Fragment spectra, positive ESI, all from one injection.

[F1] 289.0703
153.018 = 999 "C7H5O4+"; 163.038 = 951 "C9H7O3+"; 187.036 = 315; 164.042 = 191; 98.054 = 170; 107.050 = 146; 201.050 = 133; 154.018 = 123; 253.036 = 121; 188.039 = 121; 197.117 = 113; 117.034 = 110 "C8H5O+"; 202.051 = 99; 157.071 = 91; 247.029 = 90; 134.922 = 84; 254.046 = 84; 210.127 = 84
Identity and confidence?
C15H13O6+; most likely C15H12O6 as [M+H]+. No structure assigned. Estimated probability 0.82. Retention 226 s.
Possible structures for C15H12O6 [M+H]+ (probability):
  Okanin, O=C(C=Cc1ccc(O)c(O)c1)c1ccc(O)c(O)c1O: 0.07
  Eriodictyol, O=C1CC(c2ccc(O)c(O)c2)Oc2cc(O)cc(O)c21: 0.05
  2',3,4,4',6'-pentahydroxychalcone, O=C(C=Cc1ccc(O)c(O)c1)c1c(O)cc(O)cc1O: 0.04
  other: 0.84

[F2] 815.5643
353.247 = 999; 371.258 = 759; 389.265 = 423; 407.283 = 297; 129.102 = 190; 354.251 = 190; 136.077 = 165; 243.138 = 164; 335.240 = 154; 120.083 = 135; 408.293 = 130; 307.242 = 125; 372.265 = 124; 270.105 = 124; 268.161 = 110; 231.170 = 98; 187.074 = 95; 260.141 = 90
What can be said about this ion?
Fragments with one fitting formula: 129.102 C6H13N2O+. Formula: undetermined. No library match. Retention 295 s.

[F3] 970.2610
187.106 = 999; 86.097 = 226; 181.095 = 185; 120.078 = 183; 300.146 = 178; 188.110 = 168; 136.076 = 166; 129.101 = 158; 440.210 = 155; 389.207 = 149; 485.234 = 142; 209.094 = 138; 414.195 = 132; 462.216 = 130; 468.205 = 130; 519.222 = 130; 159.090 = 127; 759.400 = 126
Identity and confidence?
Fragments with one fitting formula: 136.076 C8H10NO+. Commonly read as 136.076 (tyrosine immonium), though other structures fit. Formula: undetermined. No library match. Retention 352 s.

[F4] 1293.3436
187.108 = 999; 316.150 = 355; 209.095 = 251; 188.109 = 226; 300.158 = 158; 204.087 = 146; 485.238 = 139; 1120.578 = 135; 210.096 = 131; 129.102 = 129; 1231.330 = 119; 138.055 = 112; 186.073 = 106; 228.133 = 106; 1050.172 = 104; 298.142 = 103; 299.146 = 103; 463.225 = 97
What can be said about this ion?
Fragments with one fitting formula: 138.055 C7H8NO2+, 129.102 C6H13N2O+. Formula: undetermined. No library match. Retention 352 s.

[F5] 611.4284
317.209 = 999 "C18H30NaO3+"; 318.208 = 251; 523.231 = 125; 356.022 = 97; 425.761 = 95; 385.270 = 93 "C23H38NaO3+"; 320.259 = 91; 465.272 = 89; 185.127 = 87; 210.127 = 87; 140.083 = 78; 559.300 = 74; 140.067 = 72; 269.204 = 72; 269.048 = 71; 383.989 = 69; 379.661 = 67; 525.485 = 66
Identity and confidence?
A weak lead: FA 18:3;O, C18H30O3, [2M+Na]+. Another ion of the same compound would help confirm this. Estimated probability 0.53. Retention 404 s.

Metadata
Source: Mus musculus
MS platform: impact
Run details: material: caecum tissue; method: C18 RP-UHPLC, Bruker Maxis Impact, positive ESI; health: healthy; extract: methanol-water (1:1)
Project: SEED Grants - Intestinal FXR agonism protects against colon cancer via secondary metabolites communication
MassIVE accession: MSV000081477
